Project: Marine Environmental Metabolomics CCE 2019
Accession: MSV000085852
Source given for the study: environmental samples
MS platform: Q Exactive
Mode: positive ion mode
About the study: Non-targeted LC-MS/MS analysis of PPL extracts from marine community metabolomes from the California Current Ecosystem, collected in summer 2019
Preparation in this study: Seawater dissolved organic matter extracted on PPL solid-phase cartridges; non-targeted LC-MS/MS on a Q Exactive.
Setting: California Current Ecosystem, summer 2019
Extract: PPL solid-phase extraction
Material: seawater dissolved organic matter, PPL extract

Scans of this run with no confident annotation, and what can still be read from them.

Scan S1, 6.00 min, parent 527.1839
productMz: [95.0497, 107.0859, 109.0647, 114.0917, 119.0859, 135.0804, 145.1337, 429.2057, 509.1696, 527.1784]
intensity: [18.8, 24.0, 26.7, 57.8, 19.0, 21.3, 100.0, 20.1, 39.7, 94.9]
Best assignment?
Low-mass fragments fit 145.1337 C7H17N2O+, 135.0804 C9H11O+, 119.0859 C9H11+, 114.0917 C6H12NO+, 109.0647 C7H9O+, 107.0859 C8H11+, 95.0497 C6H7O+.

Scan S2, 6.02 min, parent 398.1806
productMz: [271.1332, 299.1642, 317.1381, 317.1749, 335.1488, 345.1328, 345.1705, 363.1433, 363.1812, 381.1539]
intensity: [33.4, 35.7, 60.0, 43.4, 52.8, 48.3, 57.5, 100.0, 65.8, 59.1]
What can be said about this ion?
Ion C19H28NO8+, likely [M+NH4]+ of C19H24O8; structure open. Estimated probability 0.95.
Peaks: 271.1332 C17H19O3+; 317.1381 C18H21O5+; 335.1488 C18H23O6+; 345.1328 C19H21O6+; 381.1539 C19H25O8+

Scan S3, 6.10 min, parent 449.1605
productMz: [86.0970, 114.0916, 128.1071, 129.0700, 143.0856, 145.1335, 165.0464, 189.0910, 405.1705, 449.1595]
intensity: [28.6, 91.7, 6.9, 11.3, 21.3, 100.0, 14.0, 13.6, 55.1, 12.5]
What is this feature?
Ion formula probably C20H31Cl2N2O5+. Estimated probability 0.64.
Peaks: 86.0970 C5H12N+; 114.0916 C6H12NO+; 128.1071 C7H14NO+; 129.0700 C10H9+; 143.0856 C11H11+; 145.1335 C7H17N2O+; 165.0464 C10H10Cl+; 189.0910 C12H13O2+; 405.1705 C19H31Cl2N2O3+; 449.1595 precursor

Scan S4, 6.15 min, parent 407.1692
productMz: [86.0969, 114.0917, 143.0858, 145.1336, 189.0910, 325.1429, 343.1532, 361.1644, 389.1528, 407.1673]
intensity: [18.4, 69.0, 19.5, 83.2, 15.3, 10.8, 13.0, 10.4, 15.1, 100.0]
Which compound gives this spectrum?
Reads as metal adduct ion. Estimated probability 0.52.

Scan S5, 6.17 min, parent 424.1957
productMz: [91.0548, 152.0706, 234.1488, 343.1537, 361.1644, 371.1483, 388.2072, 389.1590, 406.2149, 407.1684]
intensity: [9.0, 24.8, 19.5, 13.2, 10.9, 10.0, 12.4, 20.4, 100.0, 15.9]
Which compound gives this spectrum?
The ion is C21H30NO8+.

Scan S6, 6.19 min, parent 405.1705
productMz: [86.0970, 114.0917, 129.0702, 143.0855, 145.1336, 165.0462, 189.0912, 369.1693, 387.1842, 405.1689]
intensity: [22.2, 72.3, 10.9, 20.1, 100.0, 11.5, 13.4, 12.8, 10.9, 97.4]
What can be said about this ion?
Low-mass fragments fit 145.1336 C7H17N2O+, 143.0855 C11H11+, 129.0702 C10H9+, 114.0917 C6H12NO+, 86.0970 C5H12N+. Commonly read as 86.0970 (leucine or isoleucine immonium), though other structures fit.

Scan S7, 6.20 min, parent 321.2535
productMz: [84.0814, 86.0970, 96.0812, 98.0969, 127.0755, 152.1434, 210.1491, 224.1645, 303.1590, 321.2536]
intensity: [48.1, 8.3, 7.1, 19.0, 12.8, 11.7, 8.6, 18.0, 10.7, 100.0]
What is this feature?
Ranked ion formulas (unconfirmed): C19H33N2O2+ 0.57. If C19H33N2O2+: peaks explained: 224.1645 C13H22NO2+, 210.1491 C12H20NO2+, 152.1434 C10H18N+, 127.0755 C7H11O2+, 98.0969 C6H12N+, 96.0812 C6H10N+, 86.0970 C5H12N+, 84.0814 C5H10N+.

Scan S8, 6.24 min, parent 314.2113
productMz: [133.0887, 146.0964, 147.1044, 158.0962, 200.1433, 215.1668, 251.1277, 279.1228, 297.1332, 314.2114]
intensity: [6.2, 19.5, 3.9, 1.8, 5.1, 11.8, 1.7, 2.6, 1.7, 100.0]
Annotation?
Ion C20H28NO2+, likely [M+H]+ of C20H27NO2; structure open. Estimated probability 0.80.
Peaks: 146.0964 C10H12N+; 147.1044 C10H13N+•; 158.0962 C11H12N+; 200.1433 C14H18N+; 215.1668 C15H21N+•; 314.2114 precursor

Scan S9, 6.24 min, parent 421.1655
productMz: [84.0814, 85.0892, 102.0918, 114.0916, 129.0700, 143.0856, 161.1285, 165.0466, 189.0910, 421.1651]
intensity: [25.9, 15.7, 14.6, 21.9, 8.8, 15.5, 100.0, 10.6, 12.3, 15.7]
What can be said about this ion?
Low-mass fragments fit 161.1285 C7H17N2O2+, 143.0856 C11H11+, 129.0700 C10H9+, 114.0916 C6H12NO+, 102.0918 C5H12NO+, 84.0814 C5H10N+. Commonly read as 84.0814 (lysine or pipecolate immonium), though other structures fit.

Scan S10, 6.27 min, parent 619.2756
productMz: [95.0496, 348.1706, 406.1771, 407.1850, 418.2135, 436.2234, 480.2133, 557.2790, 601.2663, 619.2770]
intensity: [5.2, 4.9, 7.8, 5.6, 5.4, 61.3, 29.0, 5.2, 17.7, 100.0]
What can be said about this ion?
Ion C33H39N4O8+, likely [M+H]+ of C33H38N4O8; structure open. Likely class: Tetrapyrroles and derivatives. Estimated probability 0.87.
Peaks: 95.0496 C6H7O+; 348.1706 C21H22N3O2+; 406.1771 C23H24N3O4+; 418.2135 C25H28N3O3+; 436.2234 C25H30N3O4+; 480.2133 C26H30N3O6+; 557.2790 C32H37N4O5+; 601.2663 C33H37N4O7+; 619.2770 precursor

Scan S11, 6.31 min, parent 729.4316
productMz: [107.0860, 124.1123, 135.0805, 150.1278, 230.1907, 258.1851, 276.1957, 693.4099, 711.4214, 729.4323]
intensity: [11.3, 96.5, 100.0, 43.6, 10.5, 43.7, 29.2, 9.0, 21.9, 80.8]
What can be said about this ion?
Ion formula probably C40H61N2O10+. Estimated probability 0.56.
Peaks: 107.0860 C8H11+; 124.1123 C8H14N+; 135.0805 C9H11O+; 150.1278 C10H16N+; 230.1907 C16H24N+; 258.1851 C17H24NO+; 276.1957 C17H26NO2+; 711.4214 C40H59N2O9+; 729.4323 precursor

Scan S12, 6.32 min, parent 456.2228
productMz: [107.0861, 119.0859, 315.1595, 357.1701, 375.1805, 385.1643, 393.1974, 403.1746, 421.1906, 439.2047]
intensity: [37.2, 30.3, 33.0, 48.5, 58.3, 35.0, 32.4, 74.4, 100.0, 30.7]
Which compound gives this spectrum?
Ion C22H34NO9+, likely [M+NH4]+ of C22H30O9; structure open. Estimated probability 0.95.
Peaks: 107.0861 C8H11+; 119.0859 C9H11+; 315.1595 C19H23O4+; 357.1701 C21H25O5+; 375.1805 C21H27O6+; 385.1643 C22H25O6+; 403.1746 C22H27O7+

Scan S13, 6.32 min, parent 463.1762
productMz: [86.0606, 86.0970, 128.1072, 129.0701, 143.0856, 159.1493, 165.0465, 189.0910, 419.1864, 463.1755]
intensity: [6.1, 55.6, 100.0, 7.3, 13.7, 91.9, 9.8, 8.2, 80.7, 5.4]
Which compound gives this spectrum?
Ion formula probably C21H33Cl2N2O5+. Estimated probability 0.72.
Peaks: 86.0606 C4H8NO+; 86.0970 C5H12N+; 128.1072 C7H14NO+; 129.0701 C10H9+; 143.0856 C11H11+; 159.1493 C8H19N2O+; 165.0465 C10H10Cl+; 189.0910 C12H13O2+; 419.1864 C20H33Cl2N2O3+; 463.1755 precursor

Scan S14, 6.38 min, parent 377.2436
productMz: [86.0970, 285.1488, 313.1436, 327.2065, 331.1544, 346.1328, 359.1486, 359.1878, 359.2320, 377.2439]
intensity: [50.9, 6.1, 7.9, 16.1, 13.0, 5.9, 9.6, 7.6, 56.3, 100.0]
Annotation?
Ion C21H33N2O4+, likely [M+H]+ of C21H32N2O4; structure open.

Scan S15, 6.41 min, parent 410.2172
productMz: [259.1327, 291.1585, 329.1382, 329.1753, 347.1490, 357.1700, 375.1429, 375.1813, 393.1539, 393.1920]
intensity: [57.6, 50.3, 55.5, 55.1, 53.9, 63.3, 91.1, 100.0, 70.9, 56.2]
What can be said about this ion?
Mass differences fit NH3 to 393.1920, H2O + NH3 to 375.1813.

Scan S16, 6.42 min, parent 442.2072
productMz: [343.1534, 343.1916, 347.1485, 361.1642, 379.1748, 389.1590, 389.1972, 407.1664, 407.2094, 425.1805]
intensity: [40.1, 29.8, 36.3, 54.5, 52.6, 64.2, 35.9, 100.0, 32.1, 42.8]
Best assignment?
Ion C21H32NO9+, likely [M+NH4]+ of C21H28O9; structure open. Estimated probability 0.96.
Peaks: 347.1485 C19H23O6+; 361.1642 C20H25O6+; 379.1748 C20H27O7+; 389.1590 C21H25O7+; 425.1805 C21H29O9+

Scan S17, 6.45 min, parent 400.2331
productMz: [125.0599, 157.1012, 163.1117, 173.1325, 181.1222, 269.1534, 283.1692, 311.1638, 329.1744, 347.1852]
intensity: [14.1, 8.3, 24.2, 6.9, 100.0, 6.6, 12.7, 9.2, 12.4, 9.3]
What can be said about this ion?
Ion C20H34NO7+, likely [M+NH4]+ of C20H30O7; structure open. This scan alone may not settle the call. Estimated probability 0.85.
Peaks: 125.0599 C7H9O2+; 157.1012 C12H13+; 163.1117 C11H15O+; 173.1325 C13H17+; 181.1222 C11H17O2+; 269.1534 C18H21O2+; 283.1692 C19H23O2+; 311.1638 C20H23O3+; 329.1744 C20H25O4+; 347.1852 C20H27O5+

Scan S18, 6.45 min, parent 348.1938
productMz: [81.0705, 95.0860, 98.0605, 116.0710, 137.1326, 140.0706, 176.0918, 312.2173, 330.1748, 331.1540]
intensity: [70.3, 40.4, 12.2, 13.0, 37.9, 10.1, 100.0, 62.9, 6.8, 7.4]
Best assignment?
Mass differences fit HCl to 312.2173. Low-mass fragments fit 140.0706 C7H10NO2+, 137.1326 C10H17+, 116.0710 C5H10NO2+, 98.0605 C5H8NO+, 95.0860 C7H11+, 81.0705 C6H9+.

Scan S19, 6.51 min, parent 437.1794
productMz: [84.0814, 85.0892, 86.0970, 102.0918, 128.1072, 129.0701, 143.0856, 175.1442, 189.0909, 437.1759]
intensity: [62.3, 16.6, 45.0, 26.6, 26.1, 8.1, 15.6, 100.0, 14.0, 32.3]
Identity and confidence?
Low-mass fragments fit 143.0856 C11H11+, 129.0701 C10H9+, 128.1072 C7H14NO+, 102.0918 C5H12NO+, 86.0970 C5H12N+, 84.0814 C5H10N+. Commonly read as 86.0970 (leucine or isoleucine immonium), 84.0814 (lysine or pipecolate immonium), though other structures fit. Ranked ion formulas (unconfirmed): C22H34BrN2O2+ 0.11.

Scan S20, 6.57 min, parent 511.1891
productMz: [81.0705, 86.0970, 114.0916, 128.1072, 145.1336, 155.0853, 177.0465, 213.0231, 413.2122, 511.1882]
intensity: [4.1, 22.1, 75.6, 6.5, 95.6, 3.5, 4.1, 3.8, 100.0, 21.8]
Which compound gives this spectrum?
Mass differences fit H3PO4 to 413.2122. Low-mass fragments fit 145.1336 C7H17N2O+, 128.1072 C7H14NO+, 114.0916 C6H12NO+, 86.0970 C5H12N+. Commonly read as 86.0970 (leucine or isoleucine immonium), though other structures fit.

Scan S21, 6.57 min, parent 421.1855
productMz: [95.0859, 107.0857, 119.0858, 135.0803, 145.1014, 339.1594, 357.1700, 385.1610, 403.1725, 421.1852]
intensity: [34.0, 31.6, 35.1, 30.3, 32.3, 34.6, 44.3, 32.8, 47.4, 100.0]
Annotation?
Ion C22H29O8+, likely [M+H]+ of C22H28O8; structure open. Estimated probability 0.89.
Peaks: 95.0859 C7H11+; 107.0857 C8H11+; 119.0858 C9H11+; 135.0803 C9H11O+; 339.1594 C21H23O4+; 357.1700 C21H25O5+; 421.1852 precursor

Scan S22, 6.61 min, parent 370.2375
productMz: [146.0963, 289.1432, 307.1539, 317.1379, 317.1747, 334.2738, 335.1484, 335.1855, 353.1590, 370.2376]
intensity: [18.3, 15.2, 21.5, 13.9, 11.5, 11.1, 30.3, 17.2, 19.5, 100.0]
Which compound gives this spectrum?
Ion formula probably C23H32NO3+. This scan alone may not settle the call. Estimated probability 0.89.
Peaks: 146.0963 C10H12N+; 370.2376 precursor

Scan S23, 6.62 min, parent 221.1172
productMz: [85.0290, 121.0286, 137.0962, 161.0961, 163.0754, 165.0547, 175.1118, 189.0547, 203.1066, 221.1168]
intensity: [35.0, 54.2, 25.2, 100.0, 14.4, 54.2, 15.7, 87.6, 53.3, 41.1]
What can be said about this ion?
Ion C13H17O3+, likely [M+H]+ of C13H16O3; structure open. Estimated probability 0.84.
Peaks: 85.0290 C4H5O2+; 121.0286 C7H5O2+; 137.0962 C9H13O+; 161.0961 C11H13O+; 163.0754 C10H11O2+; 165.0547 C9H9O3+; 175.1118 C12H15O+; 203.1066 C13H15O2+; 221.1168 precursor

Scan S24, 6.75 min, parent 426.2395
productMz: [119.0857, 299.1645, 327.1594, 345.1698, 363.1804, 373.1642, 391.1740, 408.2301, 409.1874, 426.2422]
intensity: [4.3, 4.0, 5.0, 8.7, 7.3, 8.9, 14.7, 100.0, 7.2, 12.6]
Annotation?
Mass differences fit H2O to 408.2301. Ranked ion formulas (unconfirmed): C22H37NO5P+ 0.81; C24H32N3O4+ 0.14. If right, neutral C22H36NO5P, [M+H]+. If C22H37NO5P+: peaks explained: 408.2301 C22H35NO4P+, 119.0857 C9H11+.

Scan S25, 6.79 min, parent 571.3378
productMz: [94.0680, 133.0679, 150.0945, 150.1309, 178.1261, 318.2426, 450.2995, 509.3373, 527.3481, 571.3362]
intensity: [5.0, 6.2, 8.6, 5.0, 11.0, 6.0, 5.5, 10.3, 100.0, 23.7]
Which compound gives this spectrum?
Mass differences fit CO2 to 527.3481. Ranked ion formulas (unconfirmed): C32H47N2O7+ 0.23.

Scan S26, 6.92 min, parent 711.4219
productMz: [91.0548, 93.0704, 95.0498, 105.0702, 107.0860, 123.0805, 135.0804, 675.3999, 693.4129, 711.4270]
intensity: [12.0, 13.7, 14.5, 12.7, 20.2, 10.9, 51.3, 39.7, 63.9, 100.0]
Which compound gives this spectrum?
Ion formula probably C40H59N2O9+. Estimated probability 0.58.
Peaks: 91.0548 C7H7+; 93.0704 C7H9+; 95.0498 C6H7O+; 105.0702 C8H9+; 107.0860 C8H11+; 123.0805 C8H11O+; 135.0804 C9H11O+; 675.3999 C40H55N2O7+; 693.4129 C40H57N2O8+; 711.4270 precursor

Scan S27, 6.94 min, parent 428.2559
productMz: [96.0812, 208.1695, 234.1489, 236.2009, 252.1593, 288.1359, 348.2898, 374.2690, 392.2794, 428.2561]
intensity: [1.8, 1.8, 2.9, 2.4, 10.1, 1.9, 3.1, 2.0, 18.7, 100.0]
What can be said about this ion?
Mass differences fit HCl to 392.2794, HPO3 to 348.2898. Low-mass fragments fit 96.0812 C6H10N+.

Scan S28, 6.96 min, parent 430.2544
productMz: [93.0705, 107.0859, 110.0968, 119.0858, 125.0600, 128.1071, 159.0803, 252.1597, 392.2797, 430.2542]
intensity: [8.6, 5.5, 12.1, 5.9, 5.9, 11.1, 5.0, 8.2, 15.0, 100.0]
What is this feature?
Low-mass fragments fit 159.0803 C11H11O+, 128.1071 C7H14NO+, 125.0600 C7H9O2+, 119.0858 C9H11+, 110.0968 C7H12N+, 107.0859 C8H11+, 93.0705 C7H9+.

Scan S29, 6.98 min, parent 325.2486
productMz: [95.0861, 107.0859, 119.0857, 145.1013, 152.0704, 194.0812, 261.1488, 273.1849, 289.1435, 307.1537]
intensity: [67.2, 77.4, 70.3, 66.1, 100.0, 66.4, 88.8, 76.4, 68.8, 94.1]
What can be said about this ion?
Ion formula probably C18H33N2O3+. The call may need more than this one scan. Estimated probability 0.59.
Peaks: 95.0861 C7H11+; 107.0859 C8H11+; 119.0857 C9H11+; 152.0704 C8H10NO2+

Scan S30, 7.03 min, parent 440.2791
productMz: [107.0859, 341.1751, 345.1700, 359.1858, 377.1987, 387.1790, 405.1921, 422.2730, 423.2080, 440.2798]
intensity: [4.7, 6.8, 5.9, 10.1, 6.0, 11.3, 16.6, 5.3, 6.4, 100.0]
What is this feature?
Low-mass fragments fit 107.0859 C8H11+.

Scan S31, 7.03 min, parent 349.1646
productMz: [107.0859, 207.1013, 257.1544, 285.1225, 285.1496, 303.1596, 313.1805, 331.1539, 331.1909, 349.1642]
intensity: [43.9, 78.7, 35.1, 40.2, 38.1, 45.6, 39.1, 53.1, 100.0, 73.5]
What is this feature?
Ion C19H25O6+, likely [M+H]+ of C19H24O6; structure open. Estimated probability 0.85.
Peaks: 107.0859 C8H11+; 207.1013 C12H15O3+; 257.1544 C17H21O2+; 285.1496 C18H21O3+; 303.1596 C18H23O4+; 331.1539 C19H23O5+; 349.1642 precursor

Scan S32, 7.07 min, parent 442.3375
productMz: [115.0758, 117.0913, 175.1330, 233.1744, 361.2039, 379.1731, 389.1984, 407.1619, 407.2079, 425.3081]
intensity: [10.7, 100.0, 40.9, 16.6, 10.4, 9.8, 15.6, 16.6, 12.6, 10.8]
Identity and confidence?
Likely PPG (7), CC(O)COC(C)COC(C)COC(C)COC(C)COC(C)COC(C)CO or a close isomer (C21H44O8, [M+NH4]+). This scan alone may not settle the call. Estimated probability 0.70.
Chance of each structure for C21H44O8 [M+NH4]+: PPG (7), CC(O)COC(C)COC(C)COC(C)COC(C)COC(C)COC(C)CO: 33%; not listed: 67%
Peaks: 115.0758 C6H11O2+; 117.0913 C6H13O2+; 175.1330 C9H19O3+; 233.1744 C12H25O4+

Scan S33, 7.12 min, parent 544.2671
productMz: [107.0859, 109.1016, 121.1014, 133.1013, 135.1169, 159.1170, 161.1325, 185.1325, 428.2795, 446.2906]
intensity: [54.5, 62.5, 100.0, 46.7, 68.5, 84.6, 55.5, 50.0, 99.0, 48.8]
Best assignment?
Mass differences fit H3PO4 to 446.2906. Low-mass fragments fit 161.1325 C12H17+, 159.1170 C12H15+, 135.1169 C10H15+, 121.1014 C9H13+, 109.1016 C8H13+, 107.0859 C8H11+.

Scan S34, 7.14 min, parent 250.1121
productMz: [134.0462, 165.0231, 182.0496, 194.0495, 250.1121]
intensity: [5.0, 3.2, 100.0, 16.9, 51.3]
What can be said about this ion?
[M+H]+ of C11H15N5S; best candidate, uncertain: N-(3-methylbut-2-enyl)-2-methylsulfanyl-7H-purin-6-amine, CSc1nc(NCC=C(C)C)c2[nH]cnc2n1. Estimated probability 0.61.
Chance of each structure for C11H15N5S [M+H]+: N-(3-methylbut-2-enyl)-2-methylsulfanyl-7H-purin-6-amine, CSc1nc(NCC=C(C)C)c2[nH]cnc2n1: 61%; not listed: 39%
Peaks: 134.0462 C5H4N5+; 182.0496 C6H8N5S+; 194.0495 C7H8N5S+; 250.1121 precursor
